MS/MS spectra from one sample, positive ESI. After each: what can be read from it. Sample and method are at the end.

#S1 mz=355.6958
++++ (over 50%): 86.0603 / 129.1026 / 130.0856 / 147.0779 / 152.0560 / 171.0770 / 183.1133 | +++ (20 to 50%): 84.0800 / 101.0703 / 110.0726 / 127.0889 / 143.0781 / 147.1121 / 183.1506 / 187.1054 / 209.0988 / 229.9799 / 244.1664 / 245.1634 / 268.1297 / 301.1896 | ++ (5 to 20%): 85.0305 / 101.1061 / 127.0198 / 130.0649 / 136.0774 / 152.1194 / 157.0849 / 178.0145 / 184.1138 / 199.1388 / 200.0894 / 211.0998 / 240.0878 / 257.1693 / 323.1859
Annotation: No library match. No confident formula. Low-mass fragments fit 130.0649 C9H8N+, 129.1026 C6H13N2O+, 101.0703 C4H9N2O+, 86.0603 C4H8NO+. Possible markers: 130.0649 (indole methylene). RT 1.0 min.

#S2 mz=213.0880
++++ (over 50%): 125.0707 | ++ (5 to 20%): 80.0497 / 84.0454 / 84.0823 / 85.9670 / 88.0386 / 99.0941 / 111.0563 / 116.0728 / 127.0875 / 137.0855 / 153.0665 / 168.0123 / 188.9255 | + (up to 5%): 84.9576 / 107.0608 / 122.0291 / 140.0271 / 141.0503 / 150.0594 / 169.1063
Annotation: Ion C9H13N2O4+, likely [M+H]+ of C9H12N2O4; structure open. Class: Carboxylic acids and derivatives. This scan alone may not settle the call. (p = 0.86). RT 1.0 min.
Chance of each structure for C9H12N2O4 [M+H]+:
  O=C(O)CC1NC(=O)C2CCCN2C1=O: 0.43
  something else: 0.57
Peak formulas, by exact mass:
  80.0497 = C5H6N+ (C4H7NO4 lost)
  84.0454 = C4H6NO+ (C5H7NO3 lost)
  88.0386 = C3H6NO2+ (C6H7NO2 lost)
  107.0608 = C6H7N2+ (C3H6O4 lost)
  111.0563 = C5H7N2O+ (C4H6O3 lost)
  125.0707 = C6H9N2O+ (C3H4O3 lost)
  127.0875 = C6H11N2O+ (C3H2O3 lost)
  153.0665 = C7H9N2O2+ (C2H4O2 lost)

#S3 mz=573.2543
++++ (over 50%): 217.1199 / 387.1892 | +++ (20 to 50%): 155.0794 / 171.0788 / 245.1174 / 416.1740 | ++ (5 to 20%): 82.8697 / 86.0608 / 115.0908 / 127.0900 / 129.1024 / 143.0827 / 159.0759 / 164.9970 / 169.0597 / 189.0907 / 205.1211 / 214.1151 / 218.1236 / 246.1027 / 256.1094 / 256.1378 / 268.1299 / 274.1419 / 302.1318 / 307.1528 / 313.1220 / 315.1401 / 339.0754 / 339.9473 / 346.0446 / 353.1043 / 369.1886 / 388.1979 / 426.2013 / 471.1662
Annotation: Ion C23H37N6O11+, likely [M+H]+ of C23H36N6O11; structure open. Class: Carboxylic acids and derivatives. This scan alone may not settle the call. (p = 0.86). RT 1.0 min.
Chance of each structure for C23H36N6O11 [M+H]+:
  CC(O)C(NC(=O)C1CCCN1C(=O)CNC(=O)C1CC(O)CN1C(=O)C(CCC(=O)O)NC(=O)CN)C(=O)O (in silico): 0.13
  something else: 0.87
Peak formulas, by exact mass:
  86.0608 = C4H8NO+
  129.1024 = C6H13N2O+
  155.0794 = C5H9N5O+•
  159.0759 = C6H11N2O3+
  171.0788 = C10H9N3+•
  189.0907 = C12H13O2+
  217.1199 = C10H13N6+
  245.1174 = C15H17O3+
  246.1027 = C16H12N3+
  256.1094 = C14H14N3O2+
  268.1299 = C12H18N3O4+
  302.1318 = C7H20N5O8+

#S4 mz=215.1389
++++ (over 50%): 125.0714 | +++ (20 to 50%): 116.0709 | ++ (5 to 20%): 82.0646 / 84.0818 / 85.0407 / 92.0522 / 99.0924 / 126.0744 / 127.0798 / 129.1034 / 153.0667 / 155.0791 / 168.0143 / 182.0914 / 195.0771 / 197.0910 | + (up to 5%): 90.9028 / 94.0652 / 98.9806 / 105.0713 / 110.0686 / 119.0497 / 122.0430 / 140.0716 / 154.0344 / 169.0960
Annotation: Ion C10H19N2O3+, likely [M+H]+ of C10H18N2O3; structure open. (p = 0.80). RT 1.0 min.
Peak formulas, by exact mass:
  82.0646 = C5H8N+ (C5H11NO3 lost)
  84.0818 = C5H10N+ (C5H9NO3 lost)
  85.0407 = C3H5N2O+ (C7H14O2 lost)
  94.0652 = C6H8N+ (C4H11NO3 lost)
  99.0924 = C5H11N2+ (C5H8O3 lost)
  116.0709 = C5H10NO2+ (C5H9NO lost)
  119.0497 = C8H7O+ (C2H12N2O2 lost)
  125.0714 = C6H9N2O+ (C4H10O2 lost)
  140.0716 = C7H10NO2+ (C3H9NO lost)
  153.0667 = C7H9N2O2+ (C3H10O lost)

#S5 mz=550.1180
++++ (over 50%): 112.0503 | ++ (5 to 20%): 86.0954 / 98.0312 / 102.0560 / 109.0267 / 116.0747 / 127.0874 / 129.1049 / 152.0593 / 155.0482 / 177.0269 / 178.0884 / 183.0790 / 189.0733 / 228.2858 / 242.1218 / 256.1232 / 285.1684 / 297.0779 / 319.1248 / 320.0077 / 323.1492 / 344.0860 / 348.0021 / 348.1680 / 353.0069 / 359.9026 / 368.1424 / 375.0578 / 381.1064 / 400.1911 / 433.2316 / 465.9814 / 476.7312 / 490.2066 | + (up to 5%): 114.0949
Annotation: [M+H]+ of C18H24N5O13P; a weak lead is Nc1ccn(C2OC(COP(=O)(O)OC3C(O)C(CO)OC3n3ccc(=O)[nH]c3=O)C(O)C2O)c(=O)n1 or something close to it. Class: Pyrimidine nucleotides. This scan alone may not settle the call. (p = 0.51). RT 1.0 min.
Chance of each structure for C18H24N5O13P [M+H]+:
  Nc1ccn(C2OC(CO)C(OP(=O)(O)OCC3OC(n4ccc(=O)[nH]c4=O)C(O)C3O)C2O)c(=O)n1: 0.30
  Nc1ccn(C2OC(COP(=O)(O)OC3C(CO)OC(n4ccc(=O)[nH]c4=O)C3O)C(O)C2O)c(=O)n1: 0.24
  Nc1ccn(C2OC(COP(=O)(O)OC3C(O)C(CO)OC3n3ccc(=O)[nH]c3=O)C(O)C2O)c(=O)n1: 0.04
  something else: 0.42
Peak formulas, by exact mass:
  102.0560 = C4H8NO2+
  112.0503 = C4H6N3O+
  127.0874 = C6H11N2O+
  348.1680 = C16H22N5O4+
  353.0069 = C14H10O9P+ (C4H15N5O4 lost)

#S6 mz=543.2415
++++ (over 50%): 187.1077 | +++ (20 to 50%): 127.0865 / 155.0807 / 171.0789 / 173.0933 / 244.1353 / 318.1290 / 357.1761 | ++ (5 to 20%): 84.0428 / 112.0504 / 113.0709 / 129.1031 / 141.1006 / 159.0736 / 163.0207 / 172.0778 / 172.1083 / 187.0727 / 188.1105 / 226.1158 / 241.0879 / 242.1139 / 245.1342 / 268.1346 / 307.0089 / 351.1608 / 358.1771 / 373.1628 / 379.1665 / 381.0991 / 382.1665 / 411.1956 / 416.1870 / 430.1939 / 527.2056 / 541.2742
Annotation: Ion C22H35N6O10+, likely [M+H]+ of C22H34N6O10; structure open. This scan alone may not settle the call. (p = 0.85). RT 1.0 min.
Peak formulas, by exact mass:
  112.0504 = C4H6N3O+
  113.0709 = C5H9N2O+
  127.0865 = C6H11N2O+
  129.1031 = C6H13N2O+
  155.0807 = C5H9N5O+•
  171.0789 = C10H9N3+•
  172.1083 = C7H14N3O2+
  173.0933 = C7H13N2O3+
  187.0727 = C8H7N6+
  187.1077 = C8H15N2O3+
  226.1158 = C5H16N5O5+
  242.1139 = C10H16N3O4+
  268.1346 = C17H18NO2+
  318.1290 = C12H20N3O7+
  373.1628 = C16H25N2O8+ (C6H10N4O2 lost)
  381.0991 = C10H17N6O10+ (C12H18 lost)
  430.1939 = C17H28N5O8+ (C5H7NO2 lost)

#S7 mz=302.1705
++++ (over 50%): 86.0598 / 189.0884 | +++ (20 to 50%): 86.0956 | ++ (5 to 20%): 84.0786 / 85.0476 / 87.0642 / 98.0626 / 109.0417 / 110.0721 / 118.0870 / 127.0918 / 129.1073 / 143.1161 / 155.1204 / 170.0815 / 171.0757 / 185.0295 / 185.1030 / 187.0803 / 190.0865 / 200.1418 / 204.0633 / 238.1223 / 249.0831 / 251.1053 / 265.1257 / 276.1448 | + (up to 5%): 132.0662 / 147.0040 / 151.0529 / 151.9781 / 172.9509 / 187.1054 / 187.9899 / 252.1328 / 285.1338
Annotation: Ion formula probably C13H24N3O5+. Class: Carboxylic acids and derivatives. (p = 0.54). RT 1.1 min.
Peak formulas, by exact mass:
  86.0598 = C4H8NO+
  86.0956 = C5H12N+
  110.0721 = C5H8N3+ (C8H16O5 lost)
  118.0870 = C5H12NO2+ (C8H12N2O3 lost)
  132.0662 = C5H10NO3+ (C8H14N2O2 lost)
  147.0040 = C3H3N2O5+ (C10H21N lost)
  170.0815 = C8H12NO3+ (C5H12N2O2 lost)
  190.0865 = C11H12NO2+ (C2H12N2O3 lost)

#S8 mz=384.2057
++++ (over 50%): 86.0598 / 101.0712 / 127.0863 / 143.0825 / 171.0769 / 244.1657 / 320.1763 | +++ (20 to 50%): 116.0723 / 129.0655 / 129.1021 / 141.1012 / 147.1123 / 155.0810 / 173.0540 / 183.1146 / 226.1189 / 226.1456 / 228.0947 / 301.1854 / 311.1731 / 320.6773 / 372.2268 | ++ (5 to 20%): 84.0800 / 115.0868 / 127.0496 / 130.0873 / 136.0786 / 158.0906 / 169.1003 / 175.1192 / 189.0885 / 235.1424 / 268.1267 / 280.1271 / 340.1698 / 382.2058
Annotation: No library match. No confident formula. Low-mass fragments fit 171.0769 C7H11N2O3+, 147.1123 C6H15N2O2+, 129.0655 C5H9N2O2+, 127.0496 C5H7N2O2+, 115.0868 C5H11N2O+, 101.0712 C4H9N2O+, 86.0598 C4H8NO+. RT 1.1 min.

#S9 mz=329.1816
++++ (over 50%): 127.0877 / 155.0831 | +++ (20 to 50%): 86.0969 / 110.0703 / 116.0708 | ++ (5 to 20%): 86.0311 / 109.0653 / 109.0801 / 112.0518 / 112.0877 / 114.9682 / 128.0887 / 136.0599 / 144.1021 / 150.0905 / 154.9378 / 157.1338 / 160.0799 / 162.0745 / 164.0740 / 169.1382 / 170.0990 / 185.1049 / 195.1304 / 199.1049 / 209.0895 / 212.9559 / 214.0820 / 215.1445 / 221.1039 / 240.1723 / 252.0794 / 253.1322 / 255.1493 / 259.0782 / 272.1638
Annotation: Ion formula probably C14H25N4O5+. This scan alone may not settle the call. (p = 0.88). RT 1.1 min.
Peak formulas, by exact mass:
  86.0969 = C5H12N+
  109.0653 = C7H9O+
  112.0877 = C5H10N3+
  116.0708 = C5H10NO2+
  127.0877 = C6H11N2O+
  136.0599 = C4H10NO4+ (C10H15N3O lost)
  144.1021 = C7H14NO2+ (C7H11N3O3 lost)
  157.1338 = C8H17N2O+ (C6H8N2O4 lost)
  199.1049 = C4H15N4O5+ (C10H10 lost)
  209.0895 = C5H13N4O5+ (C9H12 lost)
  214.0820 = C8H12N3O4+ (C6H13NO lost)
  221.1039 = C12H15NO3+•
  240.1723 = C12H22N3O2+ (C2H3NO3 lost)
  253.1322 = C13H19NO4+•

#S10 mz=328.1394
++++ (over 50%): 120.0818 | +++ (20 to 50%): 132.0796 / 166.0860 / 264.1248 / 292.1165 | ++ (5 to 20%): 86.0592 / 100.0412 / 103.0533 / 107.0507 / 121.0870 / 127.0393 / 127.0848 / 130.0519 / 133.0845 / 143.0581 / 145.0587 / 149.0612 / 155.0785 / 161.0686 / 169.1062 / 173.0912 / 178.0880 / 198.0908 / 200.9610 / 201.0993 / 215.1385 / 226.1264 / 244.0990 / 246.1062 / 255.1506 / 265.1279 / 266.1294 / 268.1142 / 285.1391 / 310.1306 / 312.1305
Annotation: Ion C15H22NO7+, likely [M+H]+ of C15H21NO7; structure open. Class: Carboxylic acids and derivatives. (p = 0.77). RT 1.2 min.
Peak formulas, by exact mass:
  86.0592 = C4H8NO+
  120.0818 = C8H10N+
  127.0393 = C6H7O3+
  166.0860 = C9H12NO2+ (C6H10O5 lost)
  198.0908 = C13H12NO+ (C2H10O6 lost)
  264.1248 = C14H18NO4+ (CH2O2 + H2O lost)
  310.1306 = C15H20NO6+ (H2O lost)

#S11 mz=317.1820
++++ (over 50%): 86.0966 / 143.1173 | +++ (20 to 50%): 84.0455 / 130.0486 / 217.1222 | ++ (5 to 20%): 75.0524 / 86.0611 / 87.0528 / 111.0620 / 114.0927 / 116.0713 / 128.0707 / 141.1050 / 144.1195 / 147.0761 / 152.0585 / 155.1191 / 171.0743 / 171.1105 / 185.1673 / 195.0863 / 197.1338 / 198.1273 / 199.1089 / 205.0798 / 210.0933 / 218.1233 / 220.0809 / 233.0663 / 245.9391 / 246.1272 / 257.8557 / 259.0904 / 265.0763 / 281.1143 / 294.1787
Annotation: Ion formula probably C13H25N4O5+. (p = 0.54). RT 1.2 min.
Chance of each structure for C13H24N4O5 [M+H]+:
  Gly-Leu-Gln, CC(C)CC(NC(=O)CN)C(=O)NC(CCC(N)=O)C(=O)O: 0.15
  Leu-Gly-Gln, CC(C)CC(N)C(=O)NCC(=O)NC(CCC(N)=O)C(=O)O: 0.06
  Gly-Ile-Gln, CCC(C)C(NC(=O)CN)C(=O)NC(CCC(N)=O)C(=O)O: 0.05
  Ile-Gly-Gln, CCC(C)C(N)C(=O)NCC(=O)NC(CCC(N)=O)C(=O)O: 0.03
  something else: 0.71
Peak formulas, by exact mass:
  86.0611 = C4H8NO+
  86.0966 = C5H12N+
  116.0713 = C5H10NO2+
  128.0707 = C6H10NO2+ (C7H15N3O3 lost)
  143.1173 = C7H15N2O+ (C6H10N2O4 lost)
  147.0761 = C5H11N2O3+ (C8H14N2O2 lost)
  152.0585 = C7H8N2O2+•
  155.1191 = C8H15N2O+ (C5H10N2O4 lost)
  199.1089 = C9H15N2O3+ (C4H10N2O2 lost)
  217.1222 = C12H15N3O+•

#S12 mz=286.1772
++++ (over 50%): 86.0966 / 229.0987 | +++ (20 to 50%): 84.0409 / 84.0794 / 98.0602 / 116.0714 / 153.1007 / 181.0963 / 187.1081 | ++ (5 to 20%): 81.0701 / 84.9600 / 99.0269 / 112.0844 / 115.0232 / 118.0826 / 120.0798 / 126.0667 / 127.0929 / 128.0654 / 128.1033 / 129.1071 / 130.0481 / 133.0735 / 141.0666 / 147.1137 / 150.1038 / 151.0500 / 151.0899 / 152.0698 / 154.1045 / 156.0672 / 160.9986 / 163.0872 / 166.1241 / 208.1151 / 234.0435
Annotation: Composition C13H24N3O4+; not identified further. This scan alone may not settle the call. RT 1.2 min.

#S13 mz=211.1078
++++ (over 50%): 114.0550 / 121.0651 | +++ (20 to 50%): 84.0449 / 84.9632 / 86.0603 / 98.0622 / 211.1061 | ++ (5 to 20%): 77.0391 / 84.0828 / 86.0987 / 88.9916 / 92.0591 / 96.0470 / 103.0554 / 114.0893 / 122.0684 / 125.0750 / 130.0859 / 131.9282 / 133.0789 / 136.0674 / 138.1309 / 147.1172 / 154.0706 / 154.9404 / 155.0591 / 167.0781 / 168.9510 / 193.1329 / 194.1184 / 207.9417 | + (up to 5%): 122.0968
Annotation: Ion C10H15N2O3+, likely [M+H]+ of C10H14N2O3; structure open. (p = 0.88). RT 1.2 min.
Peak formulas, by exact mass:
  77.0391 = C6H5+ (C4H10N2O3 lost)
  84.0449 = C4H6NO+ (C6H9NO2 lost)
  86.0603 = C4H8NO+ (C6H7NO2 lost)
  114.0550 = C5H8NO2+ (C5H7NO lost)
  121.0651 = C8H9O+ (C2H6N2O2 lost)
  122.0968 = C8H12N+ (C2H3NO3 lost)
  130.0859 = C6H12NO2+ (C4H3NO lost)
  211.1061 = precursor

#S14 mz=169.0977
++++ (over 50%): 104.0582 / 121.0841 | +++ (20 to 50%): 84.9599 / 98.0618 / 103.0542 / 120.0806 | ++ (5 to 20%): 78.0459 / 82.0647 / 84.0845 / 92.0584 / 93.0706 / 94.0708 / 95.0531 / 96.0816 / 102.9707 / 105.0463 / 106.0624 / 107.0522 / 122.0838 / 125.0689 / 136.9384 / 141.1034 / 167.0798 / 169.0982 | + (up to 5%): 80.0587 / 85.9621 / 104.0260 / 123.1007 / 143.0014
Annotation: Ion formula probably C8H13N2O2+. RT 1.2 min.

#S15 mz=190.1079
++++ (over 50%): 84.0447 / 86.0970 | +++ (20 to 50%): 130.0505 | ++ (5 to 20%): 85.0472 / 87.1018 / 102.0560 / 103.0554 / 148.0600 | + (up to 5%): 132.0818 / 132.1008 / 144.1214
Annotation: Composition C8H16NO4+; not identified further. Class: Carboxylic acids and derivatives. This scan alone may not settle the call. (p = 0.98). RT 1.2 min.
Peak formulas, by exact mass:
  84.0447 = C4H6NO+ (C4H10O3 lost)
  86.0970 = C5H12N+ (C3H4O4 lost)
  102.0560 = C4H8NO2+ (C4H8O2 lost)
  130.0505 = C5H8NO3+ (C3H8O lost)
  148.0600 = C5H10NO4+ (C3H6 lost)

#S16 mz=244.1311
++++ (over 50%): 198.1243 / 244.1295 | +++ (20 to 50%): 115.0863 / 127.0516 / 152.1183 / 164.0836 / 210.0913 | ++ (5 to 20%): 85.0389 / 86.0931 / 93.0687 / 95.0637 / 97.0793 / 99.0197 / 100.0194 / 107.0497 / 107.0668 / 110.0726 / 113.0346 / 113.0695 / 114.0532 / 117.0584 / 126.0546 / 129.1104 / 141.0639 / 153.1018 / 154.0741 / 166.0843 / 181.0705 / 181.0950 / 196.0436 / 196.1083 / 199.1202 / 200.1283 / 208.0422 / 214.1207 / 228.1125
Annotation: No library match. No confident formula. Precursor loses CH2O to 214.1207. Low-mass fragments fit 152.1183 C8H14N3+, 113.0346 C4H5N2O2+, 107.0497 C7H7O+. RT 1.2 min.

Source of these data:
Organism or sample type: Gardnerella vaginalis
Mass spectrometer: maXis
Material: bacterial culture
Medium: fecal culture medium with bile salts
Strain: Gardnerella vaginalis JCP8017A
Time: 72 h anaerobic incubation
Extract: methanol
Method: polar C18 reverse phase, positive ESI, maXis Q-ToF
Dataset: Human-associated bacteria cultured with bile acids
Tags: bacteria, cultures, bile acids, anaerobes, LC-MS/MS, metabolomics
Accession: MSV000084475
